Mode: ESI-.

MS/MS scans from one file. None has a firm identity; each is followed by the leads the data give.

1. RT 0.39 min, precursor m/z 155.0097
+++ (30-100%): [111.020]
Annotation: Tentatively Orotic acid, O=C(O)c1cc(O)nc(O)n1 (C5H4N2O4, [M-H]-).
Ranked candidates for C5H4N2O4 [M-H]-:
- 0.51 Orotic acid, O=C(O)c1cc(O)nc(O)n1
- 0.49 not listed
Peak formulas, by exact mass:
- 111.020: C4H3N2O2- loss of CO2

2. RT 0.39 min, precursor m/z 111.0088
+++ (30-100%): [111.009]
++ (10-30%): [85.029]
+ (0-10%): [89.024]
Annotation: Composition C5H3O3-; not identified further. Possibly formed in the source.

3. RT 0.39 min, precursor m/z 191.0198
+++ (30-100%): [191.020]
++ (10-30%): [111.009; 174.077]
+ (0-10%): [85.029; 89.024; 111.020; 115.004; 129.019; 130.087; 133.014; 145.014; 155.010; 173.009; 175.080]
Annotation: Composition C6H7O7-; not identified further.
Peak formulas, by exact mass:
- 191.020: precursor
- 173.009: C6H5O6- loss of H2O
- 145.014: C5H5O5- loss of CH2O2
- 133.014: C4H5O5- loss of C2H2O2
- 129.019: C5H5O4- loss of CH2O3
- 115.004: C4H3O4- loss of C2H4O3
- 111.009: C5H3O3- loss of CH4O4
- 89.024: C3H5O3-
- 85.029: C4H5O2-

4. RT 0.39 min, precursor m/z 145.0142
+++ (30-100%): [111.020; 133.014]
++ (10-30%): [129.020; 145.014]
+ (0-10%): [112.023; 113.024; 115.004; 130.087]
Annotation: Likely formula C5H6O5 ([M-H]-, ion C5H5O5-). Some main peaks are unassigned, so the spectrum may be mixed.

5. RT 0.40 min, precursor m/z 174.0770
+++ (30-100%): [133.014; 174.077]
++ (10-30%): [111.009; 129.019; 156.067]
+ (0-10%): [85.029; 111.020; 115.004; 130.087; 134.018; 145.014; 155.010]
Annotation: Likely formula C7H13NO4 ([M-H]-, ion C7H12NO4-).

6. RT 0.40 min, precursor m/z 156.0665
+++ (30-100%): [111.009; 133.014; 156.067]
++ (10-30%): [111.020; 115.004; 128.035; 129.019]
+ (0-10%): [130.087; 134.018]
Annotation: Composition C7H10NO3-; not identified further. This ion alone may not settle the call. Some main peaks are unassigned, so the spectrum may be mixed.

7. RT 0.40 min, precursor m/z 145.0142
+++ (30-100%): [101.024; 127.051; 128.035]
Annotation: Likely formula C5H6O5 ([M-H]-, ion C5H5O5-).

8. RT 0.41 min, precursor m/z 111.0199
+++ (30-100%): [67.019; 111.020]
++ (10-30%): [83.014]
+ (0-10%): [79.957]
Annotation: Likely formula C4H4N2O2 ([M-H]-, ion C4H3N2O2-).

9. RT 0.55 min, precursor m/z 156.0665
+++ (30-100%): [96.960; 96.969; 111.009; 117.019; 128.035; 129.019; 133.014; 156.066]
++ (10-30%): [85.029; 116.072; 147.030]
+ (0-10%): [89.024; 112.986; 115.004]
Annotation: Mass differences fit C2H4 to 128.035, C2H7N to 111.009.

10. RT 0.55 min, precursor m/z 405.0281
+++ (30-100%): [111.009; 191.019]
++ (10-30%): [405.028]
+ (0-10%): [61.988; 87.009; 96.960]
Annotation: Ranked ion formulas (unconfirmed): C10H17N2O11S2- 0.66; C18H13O9S- 0.33. If right, neutral C10H18N2O11S2, [M-H]-. Under C10H17N2O11S2-: fragment formulas: 191.019 C6H7O7-, 111.009 C5H3O3-, 96.960 HO4S-, 87.009 C3H3O3-.

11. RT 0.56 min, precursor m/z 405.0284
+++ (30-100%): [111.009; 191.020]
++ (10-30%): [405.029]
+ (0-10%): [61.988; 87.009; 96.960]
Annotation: Ranked ion formulas (unconfirmed): C18H13O9S- 0.61; C10H17N2O11S2- 0.30. If right, neutral C18H14O9S, [M-H]-. Under C18H13O9S-: peaks explained: 191.020 C6H7O7-, 111.009 C5H3O3-, 96.960 HO4S-, 87.009 C3H3O3-.

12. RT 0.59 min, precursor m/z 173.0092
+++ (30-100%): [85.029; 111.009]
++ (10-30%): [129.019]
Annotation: Likely Aconitic acid, O=C(O)C=C(CC(=O)O)C(=O)O (C6H6O6, [M-H]-). Likely class: Carboxylic acids and derivatives.
Ranked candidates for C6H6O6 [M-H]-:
- 0.88 Aconitic acid, O=C(O)C=C(CC(=O)O)C(=O)O
- 0.12 not listed
Peak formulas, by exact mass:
- 129.019: C5H5O4- loss of CO2
- 111.009: C5H3O3- loss of CH2O3
- 85.029: C4H5O2- loss of C2O4

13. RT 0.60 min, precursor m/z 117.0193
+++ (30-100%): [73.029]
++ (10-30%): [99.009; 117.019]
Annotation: Likely Succinic acid, O=C(O)CCC(=O)O (C4H6O4, [M-H]-).
Ranked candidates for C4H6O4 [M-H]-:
- 0.72 Succinic acid, O=C(O)CCC(=O)O
- 0.28 not listed
Peak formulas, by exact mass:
- 117.019: precursor
- 99.009: C4H3O3- loss of H2O
- 73.029: C3H5O2- loss of CO2

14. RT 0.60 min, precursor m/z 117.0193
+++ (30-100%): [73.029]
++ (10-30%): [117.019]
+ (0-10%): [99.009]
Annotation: Likely Succinic acid, O=C(O)CCC(=O)O (C4H6O4, [M-H]-).
Ranked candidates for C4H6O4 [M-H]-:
- 0.72 Succinic acid, O=C(O)CCC(=O)O
- 0.28 not listed
Peak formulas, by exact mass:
- 117.019: precursor
- 99.009: C4H3O3- loss of H2O
- 73.029: C3H5O2- loss of CO2

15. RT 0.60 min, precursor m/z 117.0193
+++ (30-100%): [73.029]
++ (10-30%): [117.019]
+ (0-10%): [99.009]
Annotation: Likely Succinic acid, O=C(O)CCC(=O)O (C4H6O4, [M-H]-).
Ranked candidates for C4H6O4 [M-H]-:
- 0.72 Succinic acid, O=C(O)CCC(=O)O
- 0.28 not listed
Peak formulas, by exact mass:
- 117.019: precursor
- 99.009: C4H3O3- loss of H2O
- 73.029: C3H5O2- loss of CO2

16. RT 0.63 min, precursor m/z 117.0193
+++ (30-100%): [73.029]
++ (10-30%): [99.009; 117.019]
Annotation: Likely Succinic acid, O=C(O)CCC(=O)O (C4H6O4, [M-H]-).
Ranked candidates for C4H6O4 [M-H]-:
- 0.72 Succinic acid, O=C(O)CCC(=O)O
- 0.28 not listed
Peak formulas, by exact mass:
- 117.019: precursor
- 99.009: C4H3O3- loss of H2O
- 73.029: C3H5O2- loss of CO2

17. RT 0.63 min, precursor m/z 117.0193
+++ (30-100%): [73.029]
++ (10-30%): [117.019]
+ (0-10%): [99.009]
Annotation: Likely Succinic acid, O=C(O)CCC(=O)O (C4H6O4, [M-H]-).
Ranked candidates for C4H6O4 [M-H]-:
- 0.72 Succinic acid, O=C(O)CCC(=O)O
- 0.28 not listed
Peak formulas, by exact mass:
- 117.019: precursor
- 99.009: C4H3O3- loss of H2O
- 73.029: C3H5O2- loss of CO2

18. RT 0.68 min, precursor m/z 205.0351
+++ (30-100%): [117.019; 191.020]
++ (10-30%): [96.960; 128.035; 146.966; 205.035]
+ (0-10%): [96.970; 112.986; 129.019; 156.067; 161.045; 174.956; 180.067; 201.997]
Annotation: Tentative composition C7H9O7-.
Peak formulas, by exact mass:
- 205.035: precursor
- 191.020: C6H7O7- loss of CH2
- 161.045: C6H9O5- loss of CO2
- 129.019: C5H5O4- loss of C2H4O3
- 117.019: C4H5O4- loss of C3H4O3

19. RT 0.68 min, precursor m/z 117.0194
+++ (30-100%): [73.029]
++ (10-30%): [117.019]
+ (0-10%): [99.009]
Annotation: Likely Succinic acid, O=C(O)CCC(=O)O (C4H6O4, [M-H]-).
Ranked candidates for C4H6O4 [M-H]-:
- 0.72 Succinic acid, O=C(O)CCC(=O)O
- 0.28 not listed
Peak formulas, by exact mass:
- 117.019: precursor
- 99.009: C4H3O3- loss of H2O
- 73.029: C3H5O2- loss of CO2

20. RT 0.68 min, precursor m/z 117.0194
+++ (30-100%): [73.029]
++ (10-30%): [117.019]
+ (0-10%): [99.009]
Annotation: Likely Succinic acid, O=C(O)CCC(=O)O (C4H6O4, [M-H]-).
Ranked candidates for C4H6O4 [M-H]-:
- 0.72 Succinic acid, O=C(O)CCC(=O)O
- 0.28 not listed
Peak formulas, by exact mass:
- 117.019: precursor
- 99.009: C4H3O3- loss of H2O
- 73.029: C3H5O2- loss of CO2

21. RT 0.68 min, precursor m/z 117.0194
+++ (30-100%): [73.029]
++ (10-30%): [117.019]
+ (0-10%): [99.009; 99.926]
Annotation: Likely Succinic acid, O=C(O)CCC(=O)O (C4H6O4, [M-H]-).
Ranked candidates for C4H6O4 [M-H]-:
- 0.74 Succinic acid, O=C(O)CCC(=O)O
- 0.26 not listed
Peak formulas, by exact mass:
- 117.019: precursor
- 99.009: C4H3O3- loss of H2O
- 73.029: C3H5O2- loss of CO2

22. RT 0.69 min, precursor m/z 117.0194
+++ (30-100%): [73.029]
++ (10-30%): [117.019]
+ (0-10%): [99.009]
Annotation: Likely Succinic acid, O=C(O)CCC(=O)O (C4H6O4, [M-H]-).
Ranked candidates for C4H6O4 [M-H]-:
- 0.72 Succinic acid, O=C(O)CCC(=O)O
- 0.28 not listed
Peak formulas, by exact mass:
- 117.019: precursor
- 99.009: C4H3O3- loss of H2O
- 73.029: C3H5O2- loss of CO2

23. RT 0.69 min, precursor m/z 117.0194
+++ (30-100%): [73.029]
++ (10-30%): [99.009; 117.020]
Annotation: Likely Succinic acid, O=C(O)CCC(=O)O (C4H6O4, [M-H]-).
Ranked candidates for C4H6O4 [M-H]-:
- 0.73 Succinic acid, O=C(O)CCC(=O)O
- 0.27 not listed
Peak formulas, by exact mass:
- 117.020: precursor
- 99.009: C4H3O3- loss of H2O
- 73.029: C3H5O2- loss of CO2

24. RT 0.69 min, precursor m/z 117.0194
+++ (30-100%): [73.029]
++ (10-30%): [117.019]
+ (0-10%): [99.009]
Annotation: Likely Succinic acid, O=C(O)CCC(=O)O (C4H6O4, [M-H]-).
Ranked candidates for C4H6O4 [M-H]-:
- 0.72 Succinic acid, O=C(O)CCC(=O)O
- 0.28 not listed
Peak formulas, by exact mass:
- 117.019: precursor
- 99.009: C4H3O3- loss of H2O
- 73.029: C3H5O2- loss of CO2

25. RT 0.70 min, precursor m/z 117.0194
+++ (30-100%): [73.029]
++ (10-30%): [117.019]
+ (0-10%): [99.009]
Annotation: Likely Succinic acid, O=C(O)CCC(=O)O (C4H6O4, [M-H]-).
Ranked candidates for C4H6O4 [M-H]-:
- 0.72 Succinic acid, O=C(O)CCC(=O)O
- 0.28 not listed
Peak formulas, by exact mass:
- 117.019: precursor
- 99.009: C4H3O3- loss of H2O
- 73.029: C3H5O2- loss of CO2

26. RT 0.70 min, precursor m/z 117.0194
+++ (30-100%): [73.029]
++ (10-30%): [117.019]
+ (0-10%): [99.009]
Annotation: Likely Succinic acid, O=C(O)CCC(=O)O (C4H6O4, [M-H]-).
Ranked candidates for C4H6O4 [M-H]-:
- 0.72 Succinic acid, O=C(O)CCC(=O)O
- 0.28 not listed
Peak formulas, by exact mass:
- 117.019: precursor
- 99.009: C4H3O3- loss of H2O
- 73.029: C3H5O2- loss of CO2

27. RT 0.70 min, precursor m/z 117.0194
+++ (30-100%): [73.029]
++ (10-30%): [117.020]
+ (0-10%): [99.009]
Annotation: Likely Succinic acid, O=C(O)CCC(=O)O (C4H6O4, [M-H]-).
Ranked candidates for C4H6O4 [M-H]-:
- 0.72 Succinic acid, O=C(O)CCC(=O)O
- 0.28 not listed
Peak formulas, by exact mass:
- 117.020: precursor
- 99.009: C4H3O3- loss of H2O
- 73.029: C3H5O2- loss of CO2

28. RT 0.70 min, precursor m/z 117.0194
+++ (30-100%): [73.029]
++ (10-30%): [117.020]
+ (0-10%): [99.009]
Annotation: Likely Succinic acid, O=C(O)CCC(=O)O (C4H6O4, [M-H]-).
Ranked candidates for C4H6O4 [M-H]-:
- 0.72 Succinic acid, O=C(O)CCC(=O)O
- 0.28 not listed
Peak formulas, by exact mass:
- 117.020: precursor
- 99.009: C4H3O3- loss of H2O
- 73.029: C3H5O2- loss of CO2

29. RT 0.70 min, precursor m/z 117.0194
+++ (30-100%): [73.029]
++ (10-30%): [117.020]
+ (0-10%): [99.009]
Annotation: Likely Succinic acid, O=C(O)CCC(=O)O (C4H6O4, [M-H]-).
Ranked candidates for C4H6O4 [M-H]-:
- 0.72 Succinic acid, O=C(O)CCC(=O)O
- 0.28 not listed
Peak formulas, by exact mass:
- 117.020: precursor
- 99.009: C4H3O3- loss of H2O
- 73.029: C3H5O2- loss of CO2
